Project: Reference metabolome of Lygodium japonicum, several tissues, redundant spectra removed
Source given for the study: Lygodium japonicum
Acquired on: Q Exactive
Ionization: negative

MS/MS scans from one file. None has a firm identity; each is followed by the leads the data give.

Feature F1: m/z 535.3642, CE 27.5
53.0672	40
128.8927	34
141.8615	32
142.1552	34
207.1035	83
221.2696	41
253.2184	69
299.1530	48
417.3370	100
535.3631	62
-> Ion formula C31H51O7-; adduct and structure open.

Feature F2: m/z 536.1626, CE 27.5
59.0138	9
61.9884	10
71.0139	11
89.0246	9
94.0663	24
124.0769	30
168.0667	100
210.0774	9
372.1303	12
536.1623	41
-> Best ion formula, uncertain: C21H30NO15-.
Peak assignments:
- m/z 59.0138 C2H3O2-
- m/z 71.0139 C3H3O2-
- m/z 89.0246 C3H5O3-
- m/z 94.0663 C6H8N-
- m/z 124.0769 C7H10NO-
- m/z 168.0667 C8H10NO3-
- m/z 210.0774 C10H12NO4-
- m/z 372.1303 C16H22NO9-
- m/z 536.1623 precursor

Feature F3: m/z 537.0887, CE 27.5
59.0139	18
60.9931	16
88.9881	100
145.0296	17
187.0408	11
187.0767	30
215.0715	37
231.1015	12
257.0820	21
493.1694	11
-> Best ion formula, uncertain: C23H21O15-.
Peak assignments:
- m/z 59.0139 C2H3O2-
- m/z 60.9931 CHO3-
- m/z 88.9881 C2HO4-
- m/z 145.0296 C9H5O2-
- m/z 187.0408 C11H7O3-
- m/z 187.0767 C12H11O2-
- m/z 215.0715 C13H11O3-
- m/z 257.0820 C15H13O4-

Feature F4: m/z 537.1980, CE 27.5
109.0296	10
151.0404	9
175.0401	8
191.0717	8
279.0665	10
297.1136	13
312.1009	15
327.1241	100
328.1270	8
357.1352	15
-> C26H33O12-; most likely C26H34O12 as [M-H]-. No structure assigned.
Ranked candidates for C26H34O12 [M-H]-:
- COc1cc(C(O)C2COC(c3ccc(OC4OC(CO)C(O)C(O)C4O)c(OC)c3)C2CO)ccc1O: 8%
- Olivil 4'-O-glucoside, COc1cc(C2OCC(O)(Cc3ccc(OC4OC(CO)C(O)C(O)C4O)c(OC)c3)C2CO)ccc1O: 3%
- other: 89%
Peak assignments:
- m/z 109.0296 C6H5O2-
- m/z 151.0404 C8H7O3-
- m/z 175.0401 C10H7O3-
- m/z 191.0717 C11H11O3-
- m/z 279.0665 C17H11O4-
- m/z 297.1136 C18H17O4-
- m/z 312.1009 C18H16O5-•
- m/z 327.1241 C19H19O5-
- m/z 357.1352 C20H21O6-

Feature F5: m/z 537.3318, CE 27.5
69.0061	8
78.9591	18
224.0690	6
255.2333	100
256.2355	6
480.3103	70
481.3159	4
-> C25H50N2O8P-; most likely C25H51N2O8P as [M-H]-. No structure assigned.
Ranked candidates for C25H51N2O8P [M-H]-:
- CCCCCCCCCCCCCCCC(=O)OCC(COP(=O)(O)OCCN(C)C)OC(=O)NC (in silico): 15%
- other: 85%
Peak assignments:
- m/z 78.9591 O3P-
- m/z 224.0690 C7H15NO5P-
- m/z 255.2333 C16H31O2-
- m/z 480.3103 C23H47NO7P- (loss of C2H3NO)

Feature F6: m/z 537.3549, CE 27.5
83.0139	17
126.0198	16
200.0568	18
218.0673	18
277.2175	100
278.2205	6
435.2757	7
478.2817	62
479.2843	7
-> Formula candidates: C29H49N2O7-, score 0.78. If right, neutral C29H50N2O7, [M-H]-. If C29H49N2O7-: assigned ions: 478.2817 C26H40NO7-, 435.2757 C25H39O6-, 277.2175 C18H29O2-, 218.0673 C8H12NO6-, 200.0568 C8H10NO5-, 126.0198 C5H4NO3-, 83.0139 C4H3O2-. Precursor loses C3H9N to 478.2817.

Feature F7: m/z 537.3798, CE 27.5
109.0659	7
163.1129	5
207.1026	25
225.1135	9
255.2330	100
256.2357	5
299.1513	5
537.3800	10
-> Best ion formula, uncertain: C31H53O7-.
Peak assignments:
- m/z 109.0659 C7H9O-
- m/z 163.1129 C11H15O-
- m/z 207.1026 C12H15O3-
- m/z 225.1135 C12H17O4-
- m/z 255.2330 C16H31O2-
- m/z 299.1513 C15H23O6-
- m/z 537.3800 precursor

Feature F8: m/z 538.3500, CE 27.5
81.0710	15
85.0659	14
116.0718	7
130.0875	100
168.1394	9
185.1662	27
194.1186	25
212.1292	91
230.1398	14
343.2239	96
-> Formula candidates: C28H48N3O7-, score 0.57. If right, neutral C28H49N3O7, [M-H]-. If C28H48N3O7-: peaks explained: 343.2239 C17H31N2O5-, 230.1398 C11H20NO4-, 212.1292 C11H18NO3-, 194.1186 C11H16NO2-, 185.1662 C10H21N2O-, 168.1394 C10H18NO-, 130.0875 C6H12NO2-, 116.0718 C5H10NO2-, 85.0659 C5H9O-, 81.0710 C6H9-.

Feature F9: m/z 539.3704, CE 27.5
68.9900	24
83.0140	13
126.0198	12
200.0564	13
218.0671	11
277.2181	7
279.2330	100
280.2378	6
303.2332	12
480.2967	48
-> Formula candidates: C29H51N2O7-, score 0.58. If C29H51N2O7-: fragments: 480.2967 C26H42NO7-, 303.2332 C20H31O2-, 279.2330 C18H31O2-, 277.2181 C18H29O2-, 218.0671 C8H12NO6-, 200.0564 C8H10NO5-, 126.0198 C5H4NO3-, 83.0140 C4H3O2-.

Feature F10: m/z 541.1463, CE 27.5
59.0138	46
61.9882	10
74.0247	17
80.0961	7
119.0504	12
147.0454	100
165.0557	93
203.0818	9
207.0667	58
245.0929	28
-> By mass alone: 74.0247 C2H4NO2-, 59.0138 C2H3O2-. Possible markers: 74.0247 (glycinate).

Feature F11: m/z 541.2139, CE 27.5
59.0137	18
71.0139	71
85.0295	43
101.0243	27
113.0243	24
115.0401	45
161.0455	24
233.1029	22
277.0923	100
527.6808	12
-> C22H37O15-; most likely C21H36O13 as [M+HCOO]-. No structure assigned.
Peak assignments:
- m/z 59.0137 C2H3O2-
- m/z 71.0139 C3H3O2-
- m/z 85.0295 C4H5O2-
- m/z 101.0243 C4H5O3-
- m/z 113.0243 C5H5O3-
- m/z 115.0401 C5H7O3-
- m/z 161.0455 C6H9O5-
- m/z 233.1029 C10H17O6-

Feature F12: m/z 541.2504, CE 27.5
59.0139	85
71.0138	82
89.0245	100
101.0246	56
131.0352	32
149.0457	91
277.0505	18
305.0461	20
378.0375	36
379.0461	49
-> C23H41O14-; most likely C21H38O12 as [M+CH3COO]-. No structure assigned.
Peak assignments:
- m/z 59.0139 C2H3O2-
- m/z 71.0138 C3H3O2-
- m/z 89.0245 C3H5O3-
- m/z 101.0246 C4H5O3-
- m/z 131.0352 C5H7O4-
- m/z 149.0457 C5H9O5-
- m/z 277.0505 C17H9O4-

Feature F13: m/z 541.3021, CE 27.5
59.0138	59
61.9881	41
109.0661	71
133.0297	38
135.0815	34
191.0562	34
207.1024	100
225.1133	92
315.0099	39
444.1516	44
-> Best ion formula, uncertain: C28H45O10-.
Peak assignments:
- m/z 59.0138 C2H3O2-
- m/z 109.0661 C7H9O-
- m/z 133.0297 C8H5O2-
- m/z 135.0815 C9H11O-
- m/z 191.0562 C7H11O6-
- m/z 207.1024 C12H15O3-
- m/z 225.1133 C12H17O4-

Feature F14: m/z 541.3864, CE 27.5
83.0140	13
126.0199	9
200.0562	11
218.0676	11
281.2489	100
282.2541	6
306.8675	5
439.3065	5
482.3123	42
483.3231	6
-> Formula candidates: C29H53N2O7-, score 0.71. If C29H53N2O7-: peaks explained: 482.3123 C26H44NO7-, 439.3065 C25H43O6-, 281.2489 C18H33O2-, 218.0676 C8H12NO6-, 200.0562 C8H10NO5-, 126.0199 C5H4NO3-, 83.0140 C4H3O2-.

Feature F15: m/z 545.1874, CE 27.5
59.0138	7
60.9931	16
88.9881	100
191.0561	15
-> Best ion formula, uncertain: C24H33O14-.
Peak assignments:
- m/z 59.0138 C2H3O2-
- m/z 60.9931 CHO3-
- m/z 88.9881 C2HO4-
- m/z 191.0561 C7H11O6-

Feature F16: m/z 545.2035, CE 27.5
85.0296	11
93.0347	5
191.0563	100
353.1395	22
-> Formula candidates: C28H33O11-, score 0.90. If right, neutral C28H34O11, [M-H]-. If C28H33O11-: fragment formulas: 353.1395 C21H21O5-, 191.0563 C7H11O6-, 93.0347 C6H5O-, 85.0296 C4H5O2-.

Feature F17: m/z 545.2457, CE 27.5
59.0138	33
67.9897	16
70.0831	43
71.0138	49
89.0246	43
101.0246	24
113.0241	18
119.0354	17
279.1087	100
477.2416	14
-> By mass alone: 119.0354 C4H7O4-, 113.0241 C5H5O3-, 101.0246 C4H5O3-, 89.0246 C3H5O3-, 71.0138 C3H3O2-, 59.0138 C2H3O2-. Possible markers: 113.0241 (hexuronic acid or hexose fragment), 89.0246 (lactate).

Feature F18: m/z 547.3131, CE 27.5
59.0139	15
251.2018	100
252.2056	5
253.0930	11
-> Best ion formula, uncertain: C27H47O11-.
Peak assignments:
- m/z 59.0139 C2H3O2-
- m/z 251.2018 C16H27O2-
- m/z 253.0930 C9H17O8-

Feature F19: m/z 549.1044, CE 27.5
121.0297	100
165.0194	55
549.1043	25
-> [M-H]- of C28H22O12; a weak lead is O=C(O)c1ccc(C(=O)OCCOC(=O)c2ccc(C(=O)OCCOC(=O)c3ccc(C(=O)O)cc3)cc2)cc1 or something close to it.
Ranked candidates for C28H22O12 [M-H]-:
- O=C(O)c1ccc(C(=O)OCCOC(=O)c2ccc(C(=O)OCCOC(=O)c3ccc(C(=O)O)cc3)cc2)cc1: 38%
- other: 62%
Peak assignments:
- m/z 121.0297 C7H5O2-
- m/z 165.0194 C8H5O4-
- m/z 549.1043 precursor

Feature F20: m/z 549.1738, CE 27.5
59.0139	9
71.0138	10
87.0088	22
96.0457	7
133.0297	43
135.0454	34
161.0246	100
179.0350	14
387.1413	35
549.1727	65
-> Formula candidates: C26H33N2O7S2-, score 0.12. By mass alone: 96.0457 C5H6NO-, 87.0088 C3H3O3-, 71.0138 C3H3O2-, 59.0139 C2H3O2-.

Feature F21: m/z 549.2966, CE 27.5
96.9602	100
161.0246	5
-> Formula candidates: C24H45N4O8S-, score 0.10.

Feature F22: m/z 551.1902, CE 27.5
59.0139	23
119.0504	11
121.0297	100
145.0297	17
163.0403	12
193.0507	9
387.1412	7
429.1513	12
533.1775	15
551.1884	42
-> Formula candidates: C25H31N2O12-, score 0.20. By mass alone: 59.0139 C2H3O2-.

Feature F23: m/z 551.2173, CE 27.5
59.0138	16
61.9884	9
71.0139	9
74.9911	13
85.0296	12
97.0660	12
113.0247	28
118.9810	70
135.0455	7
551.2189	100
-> By mass alone: 113.0247 C5H5O3-, 97.0660 C6H9O-, 85.0296 C4H5O2-, 71.0139 C3H3O2-, 59.0138 C2H3O2-. Possible markers: 113.0247 (hexuronic acid or hexose fragment).

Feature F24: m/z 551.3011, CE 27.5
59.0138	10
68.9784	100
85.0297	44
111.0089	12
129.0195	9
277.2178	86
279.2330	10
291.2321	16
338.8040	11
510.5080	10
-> By mass alone: 129.0195 C5H5O4-, 111.0089 C5H3O3-, 85.0297 C4H5O2-, 59.0138 C2H3O2-.

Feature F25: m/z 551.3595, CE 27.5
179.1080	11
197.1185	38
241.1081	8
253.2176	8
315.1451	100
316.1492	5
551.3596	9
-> Best ion formula, uncertain: C31H51O8-.
Peak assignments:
- m/z 179.1080 C11H15O2-
- m/z 197.1185 C11H17O3-
- m/z 241.1081 C12H17O5-
- m/z 253.2176 C16H29O2-
- m/z 315.1451 C15H23O7-
- m/z 551.3596 precursor

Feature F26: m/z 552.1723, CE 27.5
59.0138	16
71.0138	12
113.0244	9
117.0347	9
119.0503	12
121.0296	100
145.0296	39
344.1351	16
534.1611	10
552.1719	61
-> Best ion formula, uncertain: C25H30NO13-.
Peak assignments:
- m/z 59.0138 C2H3O2-
- m/z 71.0138 C3H3O2-
- m/z 113.0244 C5H5O3-
- m/z 117.0347 C8H5O-
- m/z 119.0503 C8H7O-
- m/z 121.0296 C7H5O2-
- m/z 145.0296 C9H5O2-
- m/z 344.1351 C15H22NO8-
- m/z 552.1719 precursor

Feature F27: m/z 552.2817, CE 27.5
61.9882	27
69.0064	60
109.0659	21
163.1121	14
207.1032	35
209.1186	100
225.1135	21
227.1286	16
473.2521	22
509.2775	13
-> Best ion formula, uncertain: C28H42NO10-.
Peak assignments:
- m/z 109.0659 C7H9O-
- m/z 207.1032 C12H15O3-
- m/z 209.1186 C12H17O3-
- m/z 225.1135 C12H17O4-
- m/z 227.1286 C12H19O4-
- m/z 509.2775 C27H41O9- (loss of HNCO)

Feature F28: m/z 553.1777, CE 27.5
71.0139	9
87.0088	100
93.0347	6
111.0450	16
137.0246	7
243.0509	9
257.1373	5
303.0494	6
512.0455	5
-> Best ion formula, uncertain: C22H33O16-.
Peak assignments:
- m/z 71.0139 C3H3O2-
- m/z 87.0088 C3H3O3-
- m/z 93.0347 C6H5O-
- m/z 111.0450 C6H7O2-
- m/z 137.0246 C7H5O3-
- m/z 243.0509 C10H11O7-

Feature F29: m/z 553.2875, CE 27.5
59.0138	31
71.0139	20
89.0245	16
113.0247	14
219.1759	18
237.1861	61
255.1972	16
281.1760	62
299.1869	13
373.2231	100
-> Best ion formula, uncertain: C25H45O13-.
Peak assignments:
- m/z 59.0138 C2H3O2-
- m/z 71.0139 C3H3O2-
- m/z 89.0245 C3H5O3-
- m/z 113.0247 C5H5O3-
- m/z 219.1759 C15H23O-
- m/z 237.1861 C15H25O2-
- m/z 255.1972 C15H27O3-
- m/z 281.1760 C16H25O4-
- m/z 299.1869 C16H27O5-
- m/z 373.2231 C19H33O7-

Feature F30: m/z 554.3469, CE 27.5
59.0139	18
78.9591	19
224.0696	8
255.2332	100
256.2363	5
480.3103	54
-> Probably LPC 16:0, C24H50NO7P, as [M+CH3COO]-.
Peak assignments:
- m/z 59.0139 C2H3O2-
- m/z 78.9591 O3P-
- m/z 224.0696 C7H15NO5P-
- m/z 255.2332 C16H31O2-
- m/z 480.3103 C23H47NO7P- (loss of C3H6O2)
